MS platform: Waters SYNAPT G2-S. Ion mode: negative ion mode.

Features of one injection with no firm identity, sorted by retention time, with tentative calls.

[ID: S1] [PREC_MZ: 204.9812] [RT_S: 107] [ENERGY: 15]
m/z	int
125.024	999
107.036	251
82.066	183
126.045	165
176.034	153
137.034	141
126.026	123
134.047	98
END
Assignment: Tentative composition C6H5O6S-. Much of the strong signal is not assigned to this ion.

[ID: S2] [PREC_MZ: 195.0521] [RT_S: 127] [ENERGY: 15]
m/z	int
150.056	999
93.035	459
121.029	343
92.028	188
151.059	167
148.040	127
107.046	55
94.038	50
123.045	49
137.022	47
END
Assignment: Likely formula C7H8N4O3 ([M-H]-, ion C7H7N4O3-). A better scan would help confirm this. Estimated probability 0.80.
Candidates for C7H8N4O3 [M-H]-, with the chance of each: Cn1c(=O)n(C)c2c(=O)[nH]c(=O)[nH]c21, p=0.05; 1,7-dimethyluric acid, Cn1c(=O)[nH]c2[nH]c(=O)n(C)c2c1=O, p=0.03; 1,3-dimethyluric acid, Cn1c(=O)c2[nH]c(=O)[nH]c2n(C)c1=O, p=0.03; other, p=0.89

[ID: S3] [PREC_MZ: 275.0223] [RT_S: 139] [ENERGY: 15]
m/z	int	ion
195.066	999	C10H11O4- (SO3 lost)
135.044	411	C8H7O2-
136.052	249
182.021	241
196.069	156
134.038	151
123.009	136
275.020	126	precursor
194.053	119
197.044	96
193.051	85	C10H9O4- (H2O3S lost)
150.064	81
166.998	74
149.059	59
END
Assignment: [M-H]- of C10H12O7S; a weak lead is Dihydro-ferulic acid sulfate, COc1cc(CCC(=O)O)ccc1OS(=O)(=O)O or something close to it. Class: Phenylpropanoic acids. Estimated probability 0.68.
Candidates for C10H12O7S [M-H]-, with the chance of each: Dihydro-ferulic acid sulfate, COc1cc(CCC(=O)O)ccc1OS(=O)(=O)O, p=0.23; COc1ccc(CCC(=O)O)cc1OS(=O)(=O)O, p=0.09; other, p=0.68

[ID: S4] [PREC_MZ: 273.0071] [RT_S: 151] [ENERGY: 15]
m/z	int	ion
193.051	999	C10H9O4- (SO3 lost)
134.037	891
195.067	430
123.044	257	C7H7O2-
162.035	250
133.028	248
178.029	246
114.056	237
178.024	195
149.061	175	C9H9O2-
175.038	159
136.016	156
150.032	144
158.029	144
END
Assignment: Likely formula C10H10O7S ([M-H]-, ion C10H9O7S-). Estimated probability 0.79.
Candidates for C10H10O7S [M-H]-, with the chance of each: ferulic acid 4-sulfate, COc1cc(C=CC(=O)O)ccc1OS(=O)(=O)O, p=0.38; Isoferulic acid 3-sulfate, COc1ccc(C=CC(=O)O)cc1OS(=O)(=O)O, p=0.11; methyl 3-(4-hydroxy-3-sulfooxyphenyl)prop-2-enoate, COC(=O)C=Cc1ccc(O)c(OS(=O)(=O)O)c1, p=0.07; methyl 3-(3-hydroxy-4-sulfooxyphenyl)prop-2-enoate, COC(=O)C=Cc1ccc(OS(=O)(=O)O)c(O)c1, p=0.05; other, p=0.39

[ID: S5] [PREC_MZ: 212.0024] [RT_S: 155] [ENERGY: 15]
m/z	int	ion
132.046	999	C8H6NO- (SO3 lost)
80.967	460
79.957	347
81.954	228
133.048	167
169.089	156
182.062	122
80.964	111
134.036	102
80.091	99
144.048	95
196.075	95
137.025	78	C7H5O3- (CHNOS lost)
105.055	71
END
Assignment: [M-H]- of C8H7NO4S; a weak lead is Indoxyl sulfate, O=S(=O)(O)Oc1c[nH]c2ccccc12 or something close to it. Estimated probability 0.61.
Candidates for C8H7NO4S [M-H]-, with the chance of each: Indoxyl sulfate, O=S(=O)(O)Oc1c[nH]c2ccccc12, p=0.44; other, p=0.56

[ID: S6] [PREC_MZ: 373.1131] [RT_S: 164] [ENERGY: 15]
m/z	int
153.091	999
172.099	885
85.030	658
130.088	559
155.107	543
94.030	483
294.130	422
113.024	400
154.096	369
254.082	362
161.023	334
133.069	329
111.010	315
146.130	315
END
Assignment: Tentative composition C16H21O10-. Much of the strong signal is not assigned to this ion.

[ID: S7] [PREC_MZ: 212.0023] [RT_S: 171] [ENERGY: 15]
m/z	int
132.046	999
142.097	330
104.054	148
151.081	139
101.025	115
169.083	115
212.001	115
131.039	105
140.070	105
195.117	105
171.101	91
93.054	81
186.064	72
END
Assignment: Likely formula C8H7NO4S ([M-H]-, ion C8H6NO4S-). The spectrum may be mixed.

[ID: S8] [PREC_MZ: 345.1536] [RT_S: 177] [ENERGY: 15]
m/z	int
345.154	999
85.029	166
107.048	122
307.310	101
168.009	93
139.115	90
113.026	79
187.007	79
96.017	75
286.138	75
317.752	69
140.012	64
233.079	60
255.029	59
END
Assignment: Tentative composition C16H25O8-. A better scan would help confirm this.

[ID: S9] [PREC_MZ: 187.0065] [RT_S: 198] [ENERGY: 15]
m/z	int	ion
107.050	999	C7H7O- (SO3 lost)
108.052	86
187.005	81	precursor
END
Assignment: Likely formula C7H8O4S ([M-H]-, ion C7H7O4S-). A better scan would help confirm this. Estimated probability 0.83.
Candidates for C7H8O4S [M-H]-, with the chance of each: p-Cresol sulfate, Cc1ccc(OS(=O)(=O)O)cc1, p=0.21; o-cresol sulfate, Cc1ccccc1OS(=O)(=O)O, p=0.04; other, p=0.75

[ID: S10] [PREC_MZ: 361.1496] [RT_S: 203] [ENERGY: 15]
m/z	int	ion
185.119	999	C10H17O3-
361.149	106	precursor
139.113	103	C9H15O-
99.009	79	C4H3O3-
114.030	71
202.107	66
290.190	63
135.044	59
175.970	55
133.064	54
125.094	50
59.013	45	C2H3O2-
163.059	45
164.029	41
END
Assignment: Tentative composition C16H25O9-. Estimated probability 0.67.

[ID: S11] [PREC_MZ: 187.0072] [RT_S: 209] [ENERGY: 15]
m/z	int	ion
107.050	999	C7H7O- (piece *Oc1ccc(C)cc1)
105.034	96	C7H5O- (piece *Oc1ccc(C)cc1)
108.053	96
174.032	58
187.009	44	precursor
END
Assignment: Likely p-Cresol sulfate, Cc1ccc(OS(=O)(=O)O)cc1 (C7H8O4S, [M-H]-). Class: Organic sulfuric acids and derivatives. Estimated probability 0.82.
Candidates for C7H8O4S [M-H]-, with the chance of each: p-Cresol sulfate, Cc1ccc(OS(=O)(=O)O)cc1, p=0.82; other, p=0.18

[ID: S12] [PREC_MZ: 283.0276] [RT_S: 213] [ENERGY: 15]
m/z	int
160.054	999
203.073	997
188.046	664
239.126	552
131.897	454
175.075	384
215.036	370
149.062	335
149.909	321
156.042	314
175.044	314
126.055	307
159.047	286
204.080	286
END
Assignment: Tentative composition C12H11O6S-. A better scan would help confirm this. Much of the strong signal is not assigned to this ion.

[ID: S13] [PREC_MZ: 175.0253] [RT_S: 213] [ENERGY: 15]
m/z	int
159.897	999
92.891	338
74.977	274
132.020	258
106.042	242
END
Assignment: Tentative composition C6H7O6-. Possibly formed in the source. Much of the strong signal is not assigned to this ion. The spectrum may be mixed.

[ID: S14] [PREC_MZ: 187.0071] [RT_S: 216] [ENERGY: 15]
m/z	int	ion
107.050	999	C7H7O- (SO3 lost)
187.007	112	precursor
51.071	60
109.039	41
142.044	41
END
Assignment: Tentative composition C7H7O4S-. Estimated probability 0.68.
Candidates for C7H8O4S [M-H]-, with the chance of each: p-Cresol sulfate, Cc1ccc(OS(=O)(=O)O)cc1, p=0.26; other, p=0.74

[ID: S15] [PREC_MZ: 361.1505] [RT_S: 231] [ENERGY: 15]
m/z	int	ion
361.151	999	precursor
169.066	340	C12H9O-
185.118	178	C10H17O3-
85.030	161	C4H5O2-
171.086	139
166.126	95
171.081	80	C12H11O-
193.033	67
113.028	63
199.095	58
187.135	57	C10H19O3-
113.024	56	C5H5O3-
343.139	55	C16H23O8- (H2O lost)
96.961	53
END
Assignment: Tentative composition C16H25O9-. Estimated probability 0.57.

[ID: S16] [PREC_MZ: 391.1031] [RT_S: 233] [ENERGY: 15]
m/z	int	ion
177.041	999	C6H9O6-
171.081	179	C12H11O-
195.052	89	C6H11O7-
169.067	86	C12H9O-
87.009	74	C3H3O3-
129.020	72	C5H5O4-
178.043	70
71.014	69	C3H3O2-
85.030	68	C4H5O2-
99.011	55
170.073	48
75.008	45	C2H3O3-
END
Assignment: Tentative composition C19H19O9-. Estimated probability 0.58.

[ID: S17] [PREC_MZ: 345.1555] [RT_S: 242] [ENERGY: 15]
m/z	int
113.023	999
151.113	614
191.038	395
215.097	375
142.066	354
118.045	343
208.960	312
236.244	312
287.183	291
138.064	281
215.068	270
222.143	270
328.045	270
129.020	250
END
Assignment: Tentative composition C16H25O8-. A better scan would help confirm this. Much of the strong signal is not assigned to this ion.

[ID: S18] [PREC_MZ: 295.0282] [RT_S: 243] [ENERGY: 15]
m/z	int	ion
171.082	999	C12H11O-
169.066	882	C12H9O-
215.072	482	C13H11O3- (SO3 lost)
170.071	198
172.085	116
143.051	83	C10H7O-
216.075	60
156.058	58
295.028	44	precursor
END
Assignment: [M-H]- of C13H12O6S; best candidate, uncertain: Desmethylnaproxen-6-O-sulfate, CC(C(=O)O)c1ccc2cc(OS(=O)(=O)O)ccc2c1. Estimated probability 0.50.
Candidates for C13H12O6S [M-H]-, with the chance of each: Desmethylnaproxen-6-O-sulfate, CC(C(=O)O)c1ccc2cc(OS(=O)(=O)O)ccc2c1, p=0.50; other, p=0.50

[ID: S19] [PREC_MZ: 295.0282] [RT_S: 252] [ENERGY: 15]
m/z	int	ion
171.082	999	C12H11O-
169.066	923	C12H9O-
215.072	510	C13H11O3- (SO3 lost)
170.071	273
172.086	146
143.051	107	C10H7O-
156.059	93
216.075	85
295.027	52	precursor
END
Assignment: [M-H]- of C13H12O6S; best candidate, uncertain: Desmethylnaproxen-6-O-sulfate, CC(C(=O)O)c1ccc2cc(OS(=O)(=O)O)ccc2c1. Class: Naphthalenes. Estimated probability 0.50.
Candidates for C13H12O6S [M-H]-, with the chance of each: Desmethylnaproxen-6-O-sulfate, CC(C(=O)O)c1ccc2cc(OS(=O)(=O)O)ccc2c1, p=0.50; other, p=0.50

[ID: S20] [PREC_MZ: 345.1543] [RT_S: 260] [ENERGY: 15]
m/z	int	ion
345.155	999	precursor
113.025	163	C5H5O3-
85.029	105	C4H5O2-
169.126	66
167.109	47	C10H15O2-
69.035	30	C4H5O-
139.110	26
75.009	22	C2H3O3-
137.096	22	C9H13O-
327.144	20	C16H23O7- (H2O lost)
99.009	19	C4H3O3-
115.005	18	C4H3O4-
139.115	18
309.134	16	C16H21O6- (2 H2O lost)
END
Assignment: Likely formula C16H26O8 ([M-H]-, ion C16H25O8-). Estimated probability 0.80.

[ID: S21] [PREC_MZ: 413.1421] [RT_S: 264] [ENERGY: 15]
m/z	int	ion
345.155	999
346.157	170
413.145	51	precursor
113.024	42	C5H5O3-
367.135	42	C16H24NaO8- (CH2O2 lost)
END
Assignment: Tentative composition C17H26NaO10-. This ion alone may not settle the call. Estimated probability 0.80.

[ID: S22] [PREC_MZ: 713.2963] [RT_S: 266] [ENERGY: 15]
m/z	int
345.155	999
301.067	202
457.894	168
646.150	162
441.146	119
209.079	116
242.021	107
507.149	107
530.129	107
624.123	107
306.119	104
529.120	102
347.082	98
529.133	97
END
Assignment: Formula candidates: C29H49N2O18- (score 0.09, explains 72%). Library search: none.

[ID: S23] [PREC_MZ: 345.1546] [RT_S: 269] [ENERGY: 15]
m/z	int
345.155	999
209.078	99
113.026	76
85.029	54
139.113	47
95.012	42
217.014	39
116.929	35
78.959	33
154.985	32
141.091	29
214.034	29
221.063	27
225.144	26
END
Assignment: Tentative composition C16H25O8-.

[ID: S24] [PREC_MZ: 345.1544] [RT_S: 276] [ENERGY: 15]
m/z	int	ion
345.155	999	precursor
113.024	256	C5H5O3-
85.030	164	C4H5O2-
169.087	66	C9H13O3-
285.134	63	C14H21O6- (C2H4O2 lost)
87.009	46	C3H3O3-
167.106	30
153.020	24	C7H5O4-
278.113	21
114.028	20
137.094	18
84.045	18
151.076	16	C9H11O2-
114.032	16
END
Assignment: Tentative composition C16H25O8-. Estimated probability 0.79.

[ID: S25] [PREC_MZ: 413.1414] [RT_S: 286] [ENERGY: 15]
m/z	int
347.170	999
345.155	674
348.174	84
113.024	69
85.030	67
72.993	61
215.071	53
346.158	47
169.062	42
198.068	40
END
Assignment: No formula scored well. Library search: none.

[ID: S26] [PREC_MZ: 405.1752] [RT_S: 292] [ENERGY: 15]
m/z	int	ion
405.176	999	precursor
361.185	998	C17H29O8- (CO2 lost)
85.030	334	C4H5O2-
113.025	277	C5H5O3-
129.093	225	C7H13O2-
167.144	179	C11H19O-
387.165	136	C18H27O9- (H2O lost)
193.035	124	C6H9O7-
75.008	95	C2H3O3-
97.029	61	C5H5O2-
66.089	58
127.051	56
343.175	54	C17H27O7- (CH2O3 lost)
402.002	53
END
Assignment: Tentative composition C18H29O10-. Estimated probability 0.79.

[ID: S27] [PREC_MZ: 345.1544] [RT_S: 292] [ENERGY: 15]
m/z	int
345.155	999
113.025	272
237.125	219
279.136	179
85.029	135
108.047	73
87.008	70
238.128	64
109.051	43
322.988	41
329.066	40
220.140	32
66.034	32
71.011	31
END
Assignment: Tentative composition C16H25O8-. A better scan would help confirm this.

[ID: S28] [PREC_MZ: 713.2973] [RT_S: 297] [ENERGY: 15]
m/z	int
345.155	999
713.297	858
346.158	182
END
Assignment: Formula candidates: C31H54O14PS- (score 0.17, explains 100%). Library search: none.

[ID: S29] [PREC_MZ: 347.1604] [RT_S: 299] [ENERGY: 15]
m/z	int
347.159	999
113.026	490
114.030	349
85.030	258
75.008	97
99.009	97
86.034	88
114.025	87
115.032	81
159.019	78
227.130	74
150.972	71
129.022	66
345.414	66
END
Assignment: No formula scored well. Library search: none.
